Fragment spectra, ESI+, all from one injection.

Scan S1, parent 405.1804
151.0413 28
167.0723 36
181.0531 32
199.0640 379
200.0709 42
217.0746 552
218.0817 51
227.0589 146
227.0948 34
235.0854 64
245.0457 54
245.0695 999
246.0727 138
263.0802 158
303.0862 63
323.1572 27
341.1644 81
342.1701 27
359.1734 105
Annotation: Candidate ion formulas, none certain: C16H29N4O6S+ (score 0.17, explains 89%). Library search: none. Retention 1.0 min.

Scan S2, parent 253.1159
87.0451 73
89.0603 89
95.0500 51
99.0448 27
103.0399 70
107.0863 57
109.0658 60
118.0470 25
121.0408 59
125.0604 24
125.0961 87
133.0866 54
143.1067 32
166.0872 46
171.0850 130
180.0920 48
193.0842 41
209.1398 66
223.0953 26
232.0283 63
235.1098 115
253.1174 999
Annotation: By mass alone: 143.1067 C8H15O2+, 133.0866 C6H13O3+, 125.0604 C7H9O2+, 99.0448 C5H7O2+, 95.0500 C6H7O+, 89.0603 C4H9O2+. Often a marker: 133.0866 (polyethylene glycol unit), 89.0603 (polyethylene glycol unit); isomers are possible. Formula: undetermined. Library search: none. Retention 1.0 min.

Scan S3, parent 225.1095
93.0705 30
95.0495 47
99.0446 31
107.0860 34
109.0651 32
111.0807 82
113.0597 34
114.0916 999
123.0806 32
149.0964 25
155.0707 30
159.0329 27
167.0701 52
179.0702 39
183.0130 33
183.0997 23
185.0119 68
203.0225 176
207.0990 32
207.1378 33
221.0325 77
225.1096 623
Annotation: Tentative composition C10H18NaO4+. A better scan would help confirm this. Much of the strong signal is not assigned to this ion. Retention 1.0 min.

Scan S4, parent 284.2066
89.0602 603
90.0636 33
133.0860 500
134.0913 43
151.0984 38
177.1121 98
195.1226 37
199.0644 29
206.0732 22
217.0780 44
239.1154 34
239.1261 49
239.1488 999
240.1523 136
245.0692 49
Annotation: C12H30NO6+; most likely C12H26O6 as [M+NH4]+. No structure assigned. A better scan would help confirm this. Retention 1.0 min.
Peak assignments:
  89.0602 C4H9O2+
  133.0860 C6H13O3+
  239.1488 C10H23O6+ loss of C2H7N

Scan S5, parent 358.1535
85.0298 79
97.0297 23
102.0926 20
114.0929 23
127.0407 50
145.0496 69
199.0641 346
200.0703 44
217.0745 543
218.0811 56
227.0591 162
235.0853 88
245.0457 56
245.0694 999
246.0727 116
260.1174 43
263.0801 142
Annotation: Formula: undetermined. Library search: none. Retention 1.0 min.

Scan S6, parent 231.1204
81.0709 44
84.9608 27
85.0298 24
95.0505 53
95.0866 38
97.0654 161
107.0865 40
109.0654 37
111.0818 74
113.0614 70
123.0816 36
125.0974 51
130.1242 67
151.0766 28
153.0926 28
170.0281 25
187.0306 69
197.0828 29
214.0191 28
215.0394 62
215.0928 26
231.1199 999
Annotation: Tentative composition C9H20NaO5+. This ion alone may not settle the call. Retention 1.0 min.

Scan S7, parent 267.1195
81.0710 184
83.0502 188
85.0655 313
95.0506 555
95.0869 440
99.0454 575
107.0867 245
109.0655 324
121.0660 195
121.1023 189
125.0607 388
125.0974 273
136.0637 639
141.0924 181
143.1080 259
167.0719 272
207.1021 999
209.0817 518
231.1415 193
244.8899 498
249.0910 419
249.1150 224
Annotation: By mass alone: 109.0655 C7H9O+, 85.0655 C5H9O+. Formula: undetermined. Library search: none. Retention 1.0 min.

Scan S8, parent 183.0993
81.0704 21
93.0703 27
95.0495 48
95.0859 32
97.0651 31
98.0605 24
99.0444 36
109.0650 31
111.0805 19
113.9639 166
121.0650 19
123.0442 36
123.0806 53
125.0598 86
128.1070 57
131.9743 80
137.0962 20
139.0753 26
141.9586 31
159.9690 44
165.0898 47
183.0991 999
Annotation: Losses from the precursor: H2O to 165.0898. By mass alone: 125.0598 C7H9O2+, 123.0442 C7H7O2+, 111.0805 C7H11O+, 109.0650 C7H9O+. Formula: undetermined. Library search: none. Retention 1.0 min.

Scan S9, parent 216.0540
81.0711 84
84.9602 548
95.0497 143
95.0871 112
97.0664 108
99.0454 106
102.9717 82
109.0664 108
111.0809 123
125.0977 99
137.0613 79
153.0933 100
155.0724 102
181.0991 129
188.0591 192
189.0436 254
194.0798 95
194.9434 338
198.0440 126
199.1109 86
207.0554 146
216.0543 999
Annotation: Losses from the precursor: H2O to 198.0440, HCN to 189.0436, CO to 188.0591. By mass alone: 111.0809 C7H11O+, 95.0497 C6H7O+. Formula: undetermined. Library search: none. Retention 1.1 min.

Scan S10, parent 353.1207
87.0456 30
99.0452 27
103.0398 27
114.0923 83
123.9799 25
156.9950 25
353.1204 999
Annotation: The ion is C15H22NaO8+. This ion alone may not settle the call. Retention 1.1 min.

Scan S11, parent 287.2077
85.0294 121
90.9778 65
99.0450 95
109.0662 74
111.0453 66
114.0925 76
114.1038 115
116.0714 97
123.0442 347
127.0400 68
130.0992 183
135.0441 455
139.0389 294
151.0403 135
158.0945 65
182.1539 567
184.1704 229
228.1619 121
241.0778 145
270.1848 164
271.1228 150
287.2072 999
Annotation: Tentative composition C13H27N4O3+. Retention 1.1 min.
Peak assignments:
  85.0294 C4H5O2+
  99.0450 C5H7O2+
  114.0925 C6H12NO+
  116.0714 C5H10NO2+
  123.0442 C7H7O2+
  127.0400 C6H7O3+
  135.0441 C8H7O2+
  139.0389 C7H7O3+
  182.1539 C11H20NO+
  184.1704 C11H22NO+
  287.2072 precursor

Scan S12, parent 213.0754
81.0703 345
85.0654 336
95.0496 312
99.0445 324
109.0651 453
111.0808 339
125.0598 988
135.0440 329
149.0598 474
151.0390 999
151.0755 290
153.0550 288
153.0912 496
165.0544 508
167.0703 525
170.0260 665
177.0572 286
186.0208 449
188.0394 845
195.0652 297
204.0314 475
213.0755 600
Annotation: C10H13O5+; most likely C10H12O5 as [M+H]+. No structure assigned. Retention 1.1 min.

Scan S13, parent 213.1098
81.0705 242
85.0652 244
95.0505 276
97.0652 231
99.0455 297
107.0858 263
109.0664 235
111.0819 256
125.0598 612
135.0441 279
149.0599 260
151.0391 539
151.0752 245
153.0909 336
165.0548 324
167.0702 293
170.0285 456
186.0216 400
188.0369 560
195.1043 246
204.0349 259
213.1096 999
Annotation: Tentative composition C9H18NaO4+. Much of the strong signal is not assigned to this ion. Retention 1.1 min.

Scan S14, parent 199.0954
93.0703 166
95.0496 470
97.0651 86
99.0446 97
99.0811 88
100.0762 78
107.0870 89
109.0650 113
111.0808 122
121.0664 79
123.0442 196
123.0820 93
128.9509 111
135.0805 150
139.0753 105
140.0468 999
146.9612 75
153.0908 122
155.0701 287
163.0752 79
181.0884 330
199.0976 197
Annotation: C10H15O4+; most likely C10H14O4 as [M+H]+. No structure assigned. A better scan would help confirm this. Retention 1.1 min.
Peak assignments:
  93.0703 C7H9+
  95.0496 C6H7O+
  97.0651 C6H9O+
  99.0446 C5H7O2+
  99.0811 C6H11O+
  109.0650 C7H9O+ loss of C3H6O3
  111.0808 C7H11O+ loss of C3H4O3
  123.0442 C7H7O2+ loss of C3H8O2
  139.0753 C8H11O2+ loss of C2H4O2
  140.0468 C7H8O3+•
  153.0908 C9H13O2+ loss of CH2O2
  155.0701 C8H11O3+ loss of C2H4O
  163.0752 C10H11O2+ loss of 2 H2O
  199.0976 precursor

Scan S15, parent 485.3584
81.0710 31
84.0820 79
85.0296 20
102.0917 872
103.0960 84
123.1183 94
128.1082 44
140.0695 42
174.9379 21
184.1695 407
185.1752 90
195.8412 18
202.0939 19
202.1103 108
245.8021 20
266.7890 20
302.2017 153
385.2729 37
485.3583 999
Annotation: Tentatively CC1(C)CC(OC(=O)CCC(=O)OC2CC(C)(C)N(CCO)C(C)(C)C2)CC(C)(C)N1CCO (C26H48N2O6, [M+H]+). A better scan would help confirm this. Retention 1.1 min.
Ranked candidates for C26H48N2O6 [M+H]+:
  CC1(C)CC(OC(=O)CCC(=O)OC2CC(C)(C)N(CCO)C(C)(C)C2)CC(C)(C)N1CCO (67%)
  CCON1C(C)(C)CC(OC(=O)CCC(=O)OC2CC(C)(C)N(OCC)C(C)(C)C2)CC1(C)C (4%)
  something else (29%)
Peak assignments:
  102.0917 C5H12NO+
  128.1082 C7H14NO+
  184.1695 C11H22NO+
  202.1103 C12H14N2O+•
  385.2729 C25H37O3+
  485.3583 precursor

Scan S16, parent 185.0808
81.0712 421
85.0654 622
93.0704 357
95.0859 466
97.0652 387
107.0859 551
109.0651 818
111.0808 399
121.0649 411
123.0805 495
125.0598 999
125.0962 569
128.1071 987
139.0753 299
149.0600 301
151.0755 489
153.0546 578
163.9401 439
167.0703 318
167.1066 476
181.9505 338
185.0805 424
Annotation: C9H13O4+; most likely C9H12O4 as [M+H]+. No structure assigned. Retention 1.1 min.
Peak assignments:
  85.0654 C5H9O+
  93.0704 C7H9+ loss of C2H4O4
  95.0859 C7H11+ loss of C2H2O4
  97.0652 C6H9O+ loss of C3H4O3
  107.0859 C8H11+ loss of CH2O4
  109.0651 C7H9O+ loss of C2H4O3
  111.0808 C7H11O+ loss of C2H2O3
  121.0649 C8H9O+ loss of CH2O2 + H2O
  125.0598 C7H9O2+ loss of C2H4O2
  139.0753 C8H11O2+ loss of CH2O2
  149.0600 C9H9O2+ loss of 2 H2O
  153.0546 C8H9O3+ loss of CH4O
  167.0703 C9H11O3+ loss of H2O
  185.0805 precursor

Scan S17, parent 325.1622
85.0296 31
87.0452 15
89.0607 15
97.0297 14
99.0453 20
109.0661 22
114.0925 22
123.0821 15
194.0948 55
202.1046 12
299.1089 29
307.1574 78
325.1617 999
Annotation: Tentative composition C15H26NaO6+. The call may need more than this one scan. Retention 1.1 min.

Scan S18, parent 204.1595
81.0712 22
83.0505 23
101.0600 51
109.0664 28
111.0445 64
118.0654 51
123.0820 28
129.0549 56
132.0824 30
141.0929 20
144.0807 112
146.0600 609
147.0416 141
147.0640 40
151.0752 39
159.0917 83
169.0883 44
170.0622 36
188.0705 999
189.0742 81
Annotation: Tentative composition C10H22NO3+. The call may need more than this one scan. Much of the strong signal is not assigned to this ion. Retention 1.2 min.

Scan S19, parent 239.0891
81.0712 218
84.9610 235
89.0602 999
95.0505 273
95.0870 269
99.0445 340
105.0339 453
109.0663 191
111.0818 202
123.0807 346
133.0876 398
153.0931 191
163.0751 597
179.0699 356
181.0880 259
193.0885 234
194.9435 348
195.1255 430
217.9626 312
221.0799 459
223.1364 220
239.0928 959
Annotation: Losses from the precursor: H2O to 221.0799. By mass alone: 99.0445 C5H7O2+, 89.0602 C4H9O2+. Often a marker: 89.0602 (polyethylene glycol unit); isomers are possible. Candidate ion formulas, none certain: C6H16N4O4P+ (score 0.11, explains 42%). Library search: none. Retention 1.2 min.

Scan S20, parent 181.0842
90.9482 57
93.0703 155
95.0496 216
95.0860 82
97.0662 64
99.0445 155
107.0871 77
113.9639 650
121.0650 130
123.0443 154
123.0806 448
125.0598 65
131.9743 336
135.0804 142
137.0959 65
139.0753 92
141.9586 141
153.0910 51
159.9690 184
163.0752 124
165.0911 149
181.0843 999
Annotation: Tentative composition C8H14NaO3+. The call may need more than this one scan. Retention 1.2 min.

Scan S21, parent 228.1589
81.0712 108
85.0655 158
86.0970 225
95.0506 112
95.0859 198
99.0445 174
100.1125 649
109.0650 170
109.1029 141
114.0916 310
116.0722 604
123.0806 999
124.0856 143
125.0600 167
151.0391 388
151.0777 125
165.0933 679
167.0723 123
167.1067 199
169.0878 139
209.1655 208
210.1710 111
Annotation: The ion is C12H22NO3+. Retention 1.2 min.

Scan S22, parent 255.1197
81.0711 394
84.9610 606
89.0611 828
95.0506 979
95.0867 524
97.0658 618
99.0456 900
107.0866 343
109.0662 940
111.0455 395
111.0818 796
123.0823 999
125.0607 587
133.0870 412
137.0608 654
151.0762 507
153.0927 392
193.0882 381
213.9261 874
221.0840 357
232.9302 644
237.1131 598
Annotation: Formula: undetermined. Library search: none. Retention 1.2 min.

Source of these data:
Source given for the study: environmental samples
MS platform: Q-Exactive
Preparation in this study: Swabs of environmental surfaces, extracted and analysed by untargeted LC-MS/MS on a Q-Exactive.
Material: environmental swab
Setting: human habitat
Data set: MS Human Habitat Group 2
Keywords: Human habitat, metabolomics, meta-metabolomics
